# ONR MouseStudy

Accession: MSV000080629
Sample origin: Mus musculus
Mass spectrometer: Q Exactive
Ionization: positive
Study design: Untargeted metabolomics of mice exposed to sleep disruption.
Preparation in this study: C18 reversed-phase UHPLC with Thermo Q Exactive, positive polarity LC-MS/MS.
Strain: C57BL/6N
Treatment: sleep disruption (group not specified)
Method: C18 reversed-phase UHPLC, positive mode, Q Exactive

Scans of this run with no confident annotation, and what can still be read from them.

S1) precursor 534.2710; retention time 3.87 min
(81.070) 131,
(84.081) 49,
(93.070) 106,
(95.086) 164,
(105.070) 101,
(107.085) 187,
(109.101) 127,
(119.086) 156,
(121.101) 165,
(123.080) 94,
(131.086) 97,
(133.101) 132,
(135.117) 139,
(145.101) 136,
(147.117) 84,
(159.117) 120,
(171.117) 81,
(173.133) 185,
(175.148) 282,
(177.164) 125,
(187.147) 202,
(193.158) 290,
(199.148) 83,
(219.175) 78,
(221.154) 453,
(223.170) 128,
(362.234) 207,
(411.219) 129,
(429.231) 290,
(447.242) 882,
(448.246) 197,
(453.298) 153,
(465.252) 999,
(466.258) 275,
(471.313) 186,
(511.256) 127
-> Best ion formula, uncertain: C25H44NO9S+. Estimated probability 0.69.
Annotated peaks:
  81.070 C6H9+
  84.081 C5H10N+
  93.070 C7H9+
  95.086 C7H11+
  105.070 C8H9+
  107.085 C8H11+
  109.101 C8H13+
  119.086 C9H11+
  123.080 C8H11O+
  131.086 C10H11+
  135.117 C10H15+
  145.101 C11H13+
  147.117 C11H15+
  159.117 C12H15+
  171.117 C13H15+
  173.133 C13H17+
  175.148 C13H19+
  177.164 C13H21+
  187.147 C14H19+
  193.158 C13H21O+
  199.148 C15H19+
  219.175 C15H23O+
  221.154 C14H21O2+
  223.170 C14H23O2+
  362.234 C21H32NO4+
  411.219 C22H35O5S+
  429.231 C22H37O6S+
  447.242 C22H39O7S+
  465.252 C22H41O8S+

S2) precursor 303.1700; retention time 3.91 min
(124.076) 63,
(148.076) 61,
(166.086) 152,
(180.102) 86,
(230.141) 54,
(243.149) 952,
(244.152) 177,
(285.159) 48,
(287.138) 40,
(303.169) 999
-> Tentatively CCC1=C(C)C(=O)NC1=Cc1[nH]c(C)c(CCC(=O)O)c1C or a related isomer (C17H22N2O3, [M+H]+). Estimated probability 0.52.
Annotated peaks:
  124.076 C7H10NO+
  148.076 C9H10NO+
  166.086 C9H12NO2+
  180.102 C10H14NO2+
  243.149 C15H19N2O+
  285.159 C17H21N2O2+
  287.138 C16H19N2O3+
  303.169 precursor
Candidates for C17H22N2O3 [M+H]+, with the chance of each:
  CCC1=C(C)C(=O)NC1=Cc1[nH]c(C)c(CCC(=O)O)c1C: 29%
  CCC1=C(CC)C(=Cc2[nH]cc(CCC(=O)O)c2C)NC1=O: 5%
  CCC1=C(C)C(=O)NC1=Cc1cc(C)c(CCCC(=O)O)[nH]1: 4%
  other: 62%

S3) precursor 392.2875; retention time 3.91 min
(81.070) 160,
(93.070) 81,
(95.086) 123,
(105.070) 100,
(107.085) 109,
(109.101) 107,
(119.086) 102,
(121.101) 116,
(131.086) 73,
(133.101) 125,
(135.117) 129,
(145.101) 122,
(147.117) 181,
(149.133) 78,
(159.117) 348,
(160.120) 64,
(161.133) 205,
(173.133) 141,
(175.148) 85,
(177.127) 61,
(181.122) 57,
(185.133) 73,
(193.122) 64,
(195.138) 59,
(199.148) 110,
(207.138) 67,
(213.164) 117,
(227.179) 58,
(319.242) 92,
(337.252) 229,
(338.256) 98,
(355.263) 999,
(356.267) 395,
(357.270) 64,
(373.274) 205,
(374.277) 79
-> Composition C24H39O4+; not identified further. Class: Steroids and steroid derivatives. The selected precursor is its M+1 isotope peak. Estimated probability 0.98.

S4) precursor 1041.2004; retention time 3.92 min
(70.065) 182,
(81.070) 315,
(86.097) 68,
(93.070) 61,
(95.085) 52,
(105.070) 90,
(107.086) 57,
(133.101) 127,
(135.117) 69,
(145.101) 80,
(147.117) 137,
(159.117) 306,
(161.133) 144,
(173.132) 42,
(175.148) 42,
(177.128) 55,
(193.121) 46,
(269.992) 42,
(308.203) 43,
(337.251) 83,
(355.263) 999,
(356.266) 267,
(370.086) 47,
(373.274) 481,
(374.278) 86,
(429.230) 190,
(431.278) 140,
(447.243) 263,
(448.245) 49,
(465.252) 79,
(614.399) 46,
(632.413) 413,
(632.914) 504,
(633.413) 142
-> Fragments with one fitting formula: 161.133 C12H17+, 159.117 C12H15+, 147.117 C11H15+, 145.101 C11H13+, 135.117 C10H15+, 107.086 C8H11+, 105.070 C8H9+, 95.085 C7H11+, 93.070 C7H9+, 86.097 C5H12N+, 81.070 C6H9+, 70.065 C4H8N+. Formula: undetermined. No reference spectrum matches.

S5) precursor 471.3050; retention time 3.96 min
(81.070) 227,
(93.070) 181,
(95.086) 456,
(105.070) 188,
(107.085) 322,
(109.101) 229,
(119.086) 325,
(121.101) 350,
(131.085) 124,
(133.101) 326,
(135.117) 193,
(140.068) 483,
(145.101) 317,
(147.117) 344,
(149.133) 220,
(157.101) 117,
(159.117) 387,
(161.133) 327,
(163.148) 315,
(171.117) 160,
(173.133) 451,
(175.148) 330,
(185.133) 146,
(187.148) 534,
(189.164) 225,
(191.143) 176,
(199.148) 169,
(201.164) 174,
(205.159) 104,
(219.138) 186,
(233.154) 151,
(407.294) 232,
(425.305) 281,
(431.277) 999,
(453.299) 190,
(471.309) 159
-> Fragments with one fitting formula: 173.133 C13H17+, 171.117 C13H15+, 163.148 C12H19+, 161.133 C12H17+, 159.117 C12H15+, 157.101 C12H13+, 149.133 C11H17+, 147.117 C11H15+, 145.101 C11H13+, 135.117 C10H15+, 131.085 C10H11+, 119.086 C9H11+, 109.101 C8H13+, 107.085 C8H11+, 105.070 C8H9+, 95.086 C7H11+, 93.070 C7H9+, 81.070 C6H9+. Formula: undetermined. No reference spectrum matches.

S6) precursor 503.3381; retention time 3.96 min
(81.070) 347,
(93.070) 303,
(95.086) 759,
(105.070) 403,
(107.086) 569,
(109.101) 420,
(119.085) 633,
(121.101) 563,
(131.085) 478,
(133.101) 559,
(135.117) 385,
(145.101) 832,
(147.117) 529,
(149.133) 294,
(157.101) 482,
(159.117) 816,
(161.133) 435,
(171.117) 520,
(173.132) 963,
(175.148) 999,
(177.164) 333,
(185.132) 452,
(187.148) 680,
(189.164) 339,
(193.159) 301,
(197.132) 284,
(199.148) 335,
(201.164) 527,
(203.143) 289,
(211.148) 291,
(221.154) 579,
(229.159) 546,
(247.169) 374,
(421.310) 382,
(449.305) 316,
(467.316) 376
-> Tentatively ilexgeninA, CC1CCC2(C(=O)O)CCC3(C)C(=CCC4C5(C)CCC(O)C(C)(C(=O)O)C5CCC43C)C2C1(C)O or a related isomer (C30H46O6, [M+H]+). Class: Prenol lipids. Estimated probability 0.55.
Annotated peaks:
  81.070 C6H9+
  93.070 C7H9+
  95.086 C7H11+
  105.070 C8H9+
  107.086 C8H11+
  109.101 C8H13+
  119.085 C9H11+
  131.085 C10H11+
  135.117 C10H15+
  145.101 C11H13+
  147.117 C11H15+
  149.133 C11H17+
  157.101 C12H13+
  159.117 C12H15+
  161.133 C12H17+
  171.117 C13H15+
  173.132 C13H17+
  175.148 C13H19+
  177.164 C13H21+
  185.132 C14H17+
  187.148 C14H19+
  189.164 C14H21+
  193.159 C13H21O+
  197.132 C15H17+
  199.148 C15H19+
  201.164 C15H21+
  203.143 C14H19O+
  211.148 C16H19+
  221.154 C14H21O2+
  229.159 C16H21O+
  247.169 C16H23O2+
  421.310 C29H41O2+
  449.305 C30H41O3+
  467.316 C30H43O4+

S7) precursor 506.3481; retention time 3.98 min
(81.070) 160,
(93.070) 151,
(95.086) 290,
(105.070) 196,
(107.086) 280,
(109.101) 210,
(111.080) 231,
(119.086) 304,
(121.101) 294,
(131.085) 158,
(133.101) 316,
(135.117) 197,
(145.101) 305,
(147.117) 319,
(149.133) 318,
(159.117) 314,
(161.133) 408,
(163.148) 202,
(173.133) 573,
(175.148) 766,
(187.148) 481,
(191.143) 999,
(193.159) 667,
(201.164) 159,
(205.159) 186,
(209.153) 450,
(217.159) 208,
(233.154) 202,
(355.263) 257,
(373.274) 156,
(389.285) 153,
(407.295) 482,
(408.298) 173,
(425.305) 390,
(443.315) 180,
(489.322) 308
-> Best ion formula, uncertain: C29H48NO6+. A better scan would help confirm this. Estimated probability 0.90.
Annotated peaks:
  81.070 C6H9+
  93.070 C7H9+
  95.086 C7H11+
  105.070 C8H9+
  107.086 C8H11+
  109.101 C8H13+
  111.080 C7H11O+
  119.086 C9H11+
  131.085 C10H11+
  135.117 C10H15+
  145.101 C11H13+
  147.117 C11H15+
  149.133 C11H17+
  159.117 C12H15+
  161.133 C12H17+
  163.148 C12H19+
  173.133 C13H17+
  175.148 C13H19+
  187.148 C14H19+
  191.143 C13H19O+
  193.159 C13H21O+
  201.164 C15H21+
  205.159 C14H21O+
  209.153 C13H21O2+
  217.159 C15H21O+
  233.154 C15H21O2+
  355.263 C24H35O2+
  373.274 C24H37O3+
  389.285 C28H37O+
  407.295 C28H39O2+
  425.305 C28H41O3+
  443.315 C28H43O4+
  489.322 C29H45O6+

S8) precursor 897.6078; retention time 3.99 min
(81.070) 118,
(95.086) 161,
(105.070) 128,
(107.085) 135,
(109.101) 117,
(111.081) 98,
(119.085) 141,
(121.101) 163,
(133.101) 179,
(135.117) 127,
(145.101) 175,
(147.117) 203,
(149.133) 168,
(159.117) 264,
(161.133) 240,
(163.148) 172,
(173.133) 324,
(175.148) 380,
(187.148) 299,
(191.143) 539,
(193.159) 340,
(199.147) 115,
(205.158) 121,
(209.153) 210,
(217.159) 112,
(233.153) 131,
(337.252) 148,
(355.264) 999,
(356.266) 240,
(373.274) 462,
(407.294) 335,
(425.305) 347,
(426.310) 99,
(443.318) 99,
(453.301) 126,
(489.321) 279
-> Fragments with one fitting formula: 173.133 C13H17+, 163.148 C12H19+, 161.133 C12H17+, 159.117 C12H15+, 149.133 C11H17+, 147.117 C11H15+, 145.101 C11H13+, 135.117 C10H15+, 119.085 C9H11+, 111.081 C7H11O+, 109.101 C8H13+, 107.085 C8H11+, 105.070 C8H9+, 95.086 C7H11+, 81.070 C6H9+. Formula: undetermined. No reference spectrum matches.

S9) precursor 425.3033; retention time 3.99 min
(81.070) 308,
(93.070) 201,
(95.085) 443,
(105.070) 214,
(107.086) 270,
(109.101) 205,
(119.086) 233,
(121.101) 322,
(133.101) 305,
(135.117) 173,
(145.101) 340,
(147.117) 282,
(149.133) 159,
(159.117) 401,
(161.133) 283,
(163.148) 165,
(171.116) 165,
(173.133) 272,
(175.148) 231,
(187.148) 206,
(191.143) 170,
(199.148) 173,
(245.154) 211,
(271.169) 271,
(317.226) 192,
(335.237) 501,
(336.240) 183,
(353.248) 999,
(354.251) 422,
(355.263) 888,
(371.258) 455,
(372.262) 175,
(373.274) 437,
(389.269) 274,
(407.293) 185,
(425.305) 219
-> Best ion formula, uncertain: C28H41O3+. Estimated probability 0.74.
Annotated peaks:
  81.070 C6H9+
  93.070 C7H9+
  95.085 C7H11+
  105.070 C8H9+
  107.086 C8H11+
  109.101 C8H13+
  119.086 C9H11+
  135.117 C10H15+
  145.101 C11H13+
  147.117 C11H15+
  149.133 C11H17+
  159.117 C12H15+
  161.133 C12H17+
  163.148 C12H19+
  171.116 C13H15+
  173.133 C13H17+
  175.148 C13H19+
  187.148 C14H19+
  191.143 C13H19O+
  199.148 C15H19+
  245.154 C16H21O2+
  271.169 C18H23O2+
  335.237 C24H31O+
  353.248 C24H33O2+
  355.263 C24H35O2+
  371.258 C24H35O3+
  373.274 C24H37O3+
  407.293 C28H39O2+
  425.305 precursor
Candidates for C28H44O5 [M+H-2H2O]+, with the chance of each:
  CC(CCC(=O)OCC=CCO)C1CCC2C3CC(=O)C4CC(O)CCC4(C)C3CCC12C: 13%
  CC(CCC(=O)OCC#CCO)C1CCC2C3C(O)CC4CC(O)CCC4(C)C3CCC12C (in silico): 3%
  other: 84%

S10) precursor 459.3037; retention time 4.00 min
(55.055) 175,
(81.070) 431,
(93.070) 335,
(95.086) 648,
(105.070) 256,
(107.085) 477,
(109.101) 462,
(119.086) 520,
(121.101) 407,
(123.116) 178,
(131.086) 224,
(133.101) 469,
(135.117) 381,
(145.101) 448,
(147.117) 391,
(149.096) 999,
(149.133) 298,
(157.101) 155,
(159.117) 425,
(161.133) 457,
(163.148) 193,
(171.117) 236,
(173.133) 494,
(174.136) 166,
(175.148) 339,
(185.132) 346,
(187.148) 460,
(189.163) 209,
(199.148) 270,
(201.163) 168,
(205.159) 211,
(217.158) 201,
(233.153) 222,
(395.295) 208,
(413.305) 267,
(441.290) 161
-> Fragments with one fitting formula: 173.133 C13H17+, 171.117 C13H15+, 163.148 C12H19+, 161.133 C12H17+, 159.117 C12H15+, 157.101 C12H13+, 149.133 C11H17+, 149.096 C10H13O+, 147.117 C11H15+, 145.101 C11H13+, 135.117 C10H15+, 131.086 C10H11+, 123.116 C9H15+, 119.086 C9H11+, 109.101 C8H13+, 107.085 C8H11+, 105.070 C8H9+, 95.086 C7H11+, 93.070 C7H9+, 81.070 C6H9+, 55.055 C4H7+. Ranked ion formulas (unconfirmed): C27H43N2O2S+ 0.11. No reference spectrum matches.

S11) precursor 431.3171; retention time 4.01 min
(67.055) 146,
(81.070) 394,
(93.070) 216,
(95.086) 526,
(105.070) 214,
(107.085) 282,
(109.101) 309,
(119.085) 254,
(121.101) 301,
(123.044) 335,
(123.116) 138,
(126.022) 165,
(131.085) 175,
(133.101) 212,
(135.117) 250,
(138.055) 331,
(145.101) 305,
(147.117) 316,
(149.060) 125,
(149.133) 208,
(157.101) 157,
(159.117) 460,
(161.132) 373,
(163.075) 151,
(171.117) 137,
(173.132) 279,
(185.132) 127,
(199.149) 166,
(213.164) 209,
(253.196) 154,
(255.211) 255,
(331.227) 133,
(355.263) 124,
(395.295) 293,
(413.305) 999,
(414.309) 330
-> Composition C27H43O4+; not identified further. Class: Steroids and steroid derivatives. A better scan would help confirm this. Estimated probability 0.95.
Annotated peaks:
  67.055 C5H7+
  81.070 C6H9+
  93.070 C7H9+
  95.086 C7H11+
  105.070 C8H9+
  107.085 C8H11+
  109.101 C8H13+
  119.085 C9H11+
  123.044 C7H7O2+
  123.116 C9H15+
  131.085 C10H11+
  135.117 C10H15+
  145.101 C11H13+
  147.117 C11H15+
  149.060 C9H9O2+
  149.133 C11H17+
  157.101 C12H13+
  159.117 C12H15+
  161.132 C12H17+
  163.075 C10H11O2+
  171.117 C13H15+
  173.132 C13H17+
  185.132 C14H17+
  199.149 C15H19+
  213.164 C16H21+
  253.196 C19H25+
  255.211 C19H27+
  331.227 C21H31O3+
  355.263 C24H35O2+
  395.295 C27H39O2+
  413.305 C27H41O3+

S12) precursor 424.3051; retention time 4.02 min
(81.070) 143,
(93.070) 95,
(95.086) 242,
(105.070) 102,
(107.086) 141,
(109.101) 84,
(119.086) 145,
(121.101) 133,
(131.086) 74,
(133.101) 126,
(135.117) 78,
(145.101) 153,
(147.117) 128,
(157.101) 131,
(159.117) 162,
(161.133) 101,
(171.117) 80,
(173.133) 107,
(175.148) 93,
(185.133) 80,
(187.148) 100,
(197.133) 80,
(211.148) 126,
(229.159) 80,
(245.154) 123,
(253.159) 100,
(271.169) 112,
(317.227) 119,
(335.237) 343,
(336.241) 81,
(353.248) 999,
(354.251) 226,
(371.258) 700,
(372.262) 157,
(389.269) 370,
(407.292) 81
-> [M+NH4]+ of C24H38O5; probably CC(CCC(=O)O)C1CCC2C3C(=O)C(O)C4CC(O)CCC4(C)C3CCC12C or a near isomer. Class: Steroids and steroid derivatives. Estimated probability 0.72.
Annotated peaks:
  81.070 C6H9+
  93.070 C7H9+
  95.086 C7H11+
  105.070 C8H9+
  107.086 C8H11+
  109.101 C8H13+
  119.086 C9H11+
  131.086 C10H11+
  135.117 C10H15+
  145.101 C11H13+
  147.117 C11H15+
  157.101 C12H13+
  159.117 C12H15+
  161.133 C12H17+
  171.117 C13H15+
  173.133 C13H17+
  175.148 C13H19+
  185.133 C14H17+
  187.148 C14H19+
  197.133 C15H17+
  211.148 C16H19+
  229.159 C16H21O+
  335.237 C24H31O+
  353.248 C24H33O2+
  371.258 C24H35O3+
  389.269 C24H37O4+
Candidates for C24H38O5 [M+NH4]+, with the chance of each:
  CC(CCC(=O)O)C1CCC2C3C(=O)C(O)C4CC(O)CCC4(C)C3CCC12C: 14%
  other: 86%

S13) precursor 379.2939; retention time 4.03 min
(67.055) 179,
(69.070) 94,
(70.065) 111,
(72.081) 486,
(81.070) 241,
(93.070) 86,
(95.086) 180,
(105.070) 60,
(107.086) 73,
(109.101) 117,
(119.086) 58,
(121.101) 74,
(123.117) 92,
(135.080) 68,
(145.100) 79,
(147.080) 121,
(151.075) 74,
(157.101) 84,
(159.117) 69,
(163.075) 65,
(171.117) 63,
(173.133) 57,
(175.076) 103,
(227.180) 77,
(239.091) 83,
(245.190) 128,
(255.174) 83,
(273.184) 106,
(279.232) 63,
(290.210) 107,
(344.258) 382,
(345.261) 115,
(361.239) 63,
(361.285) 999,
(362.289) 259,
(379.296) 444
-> Likely formula C22H38N2O3 ([M+H]+, ion C22H39N2O3+). Estimated probability 0.87.
Annotated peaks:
  67.055 C5H7+
  69.070 C5H9+
  70.065 C4H8N+
  72.081 C4H10N+
  81.070 C6H9+
  93.070 C7H9+
  95.086 C7H11+
  105.070 C8H9+
  107.086 C8H11+
  109.101 C8H13+
  119.086 C9H11+
  123.117 C9H15+
  135.080 C9H11O+
  145.100 C11H13+
  147.080 C10H11O+
  151.075 C9H11O2+
  157.101 C12H13+
  159.117 C12H15+
  163.075 C10H11O2+
  171.117 C13H15+
  173.133 C13H17+
  175.076 C11H11O2+
  245.190 C17H25O+
  279.232 C18H31O2+
  290.210 C18H28NO2+
  344.258 C22H34NO2+
  361.285 C22H37N2O2+
  379.296 precursor

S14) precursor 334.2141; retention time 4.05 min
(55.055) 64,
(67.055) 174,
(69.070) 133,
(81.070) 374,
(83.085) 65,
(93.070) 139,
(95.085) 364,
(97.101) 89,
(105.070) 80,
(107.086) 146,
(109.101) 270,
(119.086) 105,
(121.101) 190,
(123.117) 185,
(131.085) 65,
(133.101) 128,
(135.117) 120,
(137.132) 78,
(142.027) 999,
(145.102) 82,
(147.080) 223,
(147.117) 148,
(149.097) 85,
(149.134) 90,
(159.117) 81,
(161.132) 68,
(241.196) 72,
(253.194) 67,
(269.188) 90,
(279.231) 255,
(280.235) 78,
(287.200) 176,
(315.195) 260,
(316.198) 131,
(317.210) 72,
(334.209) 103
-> Fragments with one fitting formula: 161.132 C12H17+, 159.117 C12H15+, 149.097 C10H13O+, 147.117 C11H15+, 145.102 C11H13+, 137.132 C10H17+, 135.117 C10H15+, 131.085 C10H11+, 123.117 C9H15+, 119.086 C9H11+, 109.101 C8H13+, 107.086 C8H11+, 105.070 C8H9+, 97.101 C7H13+, 95.085 C7H11+, 93.070 C7H9+, 83.085 C6H11+, 81.070 C6H9+, 69.070 C5H9+, 67.055 C5H7+, 55.055 C4H7+. Formula: undetermined. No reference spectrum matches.

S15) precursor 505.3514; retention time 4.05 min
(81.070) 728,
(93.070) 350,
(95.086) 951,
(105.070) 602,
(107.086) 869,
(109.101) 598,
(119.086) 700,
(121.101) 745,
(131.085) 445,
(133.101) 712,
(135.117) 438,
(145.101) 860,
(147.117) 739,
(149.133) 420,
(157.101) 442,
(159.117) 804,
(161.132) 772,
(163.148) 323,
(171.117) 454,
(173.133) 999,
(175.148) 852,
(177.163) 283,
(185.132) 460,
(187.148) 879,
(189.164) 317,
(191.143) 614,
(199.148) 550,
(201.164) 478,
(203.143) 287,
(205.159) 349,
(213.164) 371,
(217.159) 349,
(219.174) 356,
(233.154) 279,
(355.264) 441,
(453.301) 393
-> Likely formula C30H48O6 ([M+H]+, ion C30H49O6+). A better scan would help confirm this. Estimated probability 0.74.
Annotated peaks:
  81.070 C6H9+
  93.070 C7H9+
  95.086 C7H11+
  105.070 C8H9+
  107.086 C8H11+
  109.101 C8H13+
  119.086 C9H11+
  131.085 C10H11+
  135.117 C10H15+
  145.101 C11H13+
  147.117 C11H15+
  149.133 C11H17+
  157.101 C12H13+
  159.117 C12H15+
  161.132 C12H17+
  163.148 C12H19+
  171.117 C13H15+
  173.133 C13H17+
  175.148 C13H19+
  177.163 C13H21+
  185.132 C14H17+
  187.148 C14H19+
  189.164 C14H21+
  191.143 C13H19O+
  199.148 C15H19+
  201.164 C15H21+
  203.143 C14H19O+
  205.159 C14H21O+
  213.164 C16H21+
  217.159 C15H21O+
  219.174 C15H23O+
  233.154 C15H21O2+
  355.264 C24H35O2+
  453.301 C29H41O4+
